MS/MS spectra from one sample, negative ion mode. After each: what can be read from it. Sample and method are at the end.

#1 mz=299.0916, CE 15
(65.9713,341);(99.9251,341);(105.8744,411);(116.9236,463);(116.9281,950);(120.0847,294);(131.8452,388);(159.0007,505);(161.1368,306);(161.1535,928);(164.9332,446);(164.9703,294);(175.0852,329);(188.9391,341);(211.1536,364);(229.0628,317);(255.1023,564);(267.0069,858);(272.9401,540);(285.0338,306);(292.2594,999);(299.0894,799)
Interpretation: Precursor loses CO2 to 255.1023. No formula scored well. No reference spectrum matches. The spectrum may be mixed. tR 9.1 min.

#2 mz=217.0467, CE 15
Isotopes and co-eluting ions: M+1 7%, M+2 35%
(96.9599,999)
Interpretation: Likely inorganic or metal-containing ion. tR 0.8 min.

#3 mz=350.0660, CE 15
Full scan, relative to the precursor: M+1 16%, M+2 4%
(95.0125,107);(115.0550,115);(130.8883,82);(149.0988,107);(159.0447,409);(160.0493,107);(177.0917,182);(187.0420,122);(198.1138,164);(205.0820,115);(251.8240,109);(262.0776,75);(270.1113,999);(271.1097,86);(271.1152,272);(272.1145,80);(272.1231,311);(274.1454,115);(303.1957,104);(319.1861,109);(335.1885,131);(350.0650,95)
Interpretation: Precursor loses SO3 to 270.1113. No formula scored well. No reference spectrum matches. tR 6.8 min.

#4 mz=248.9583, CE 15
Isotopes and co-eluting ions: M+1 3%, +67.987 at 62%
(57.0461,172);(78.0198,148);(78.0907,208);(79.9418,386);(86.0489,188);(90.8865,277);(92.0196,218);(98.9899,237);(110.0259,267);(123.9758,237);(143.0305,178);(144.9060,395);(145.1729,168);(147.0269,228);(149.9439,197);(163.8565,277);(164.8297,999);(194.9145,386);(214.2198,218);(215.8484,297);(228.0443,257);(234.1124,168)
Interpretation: No formula scored well. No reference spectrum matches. tR 12.6 min.

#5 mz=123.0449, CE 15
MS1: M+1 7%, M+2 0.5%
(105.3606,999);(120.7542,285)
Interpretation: Ion formula C7H7O2-; adduct and structure open. Possibly formed in the source. Some main peaks are unassigned, so the spectrum may be mixed. tR 3.1 min.

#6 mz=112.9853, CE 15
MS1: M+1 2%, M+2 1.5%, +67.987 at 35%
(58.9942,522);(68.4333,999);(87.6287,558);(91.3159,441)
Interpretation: Best ion formula, uncertain: C2F3O2-. A better scan would help confirm this. Some main peaks are unassigned, so the spectrum may be mixed. tR 0.1 min.

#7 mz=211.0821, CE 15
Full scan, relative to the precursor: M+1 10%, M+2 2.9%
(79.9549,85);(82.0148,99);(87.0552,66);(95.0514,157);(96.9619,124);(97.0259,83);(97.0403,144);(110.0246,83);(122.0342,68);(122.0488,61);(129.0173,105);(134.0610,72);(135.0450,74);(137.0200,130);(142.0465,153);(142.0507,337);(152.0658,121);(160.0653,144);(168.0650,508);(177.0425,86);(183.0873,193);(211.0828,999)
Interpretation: Precursor loses CO to 183.0873. No formula scored well. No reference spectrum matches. tR 1.9 min.

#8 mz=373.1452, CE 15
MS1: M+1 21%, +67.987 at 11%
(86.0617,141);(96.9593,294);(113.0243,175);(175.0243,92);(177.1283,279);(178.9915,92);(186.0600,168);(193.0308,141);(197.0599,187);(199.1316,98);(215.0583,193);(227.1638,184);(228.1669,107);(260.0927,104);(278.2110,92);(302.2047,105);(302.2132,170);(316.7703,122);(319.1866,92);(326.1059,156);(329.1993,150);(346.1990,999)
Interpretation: No formula scored well. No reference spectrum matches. tR 6.6 min.

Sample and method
Acquired on: Waters SYNAPT G2-S
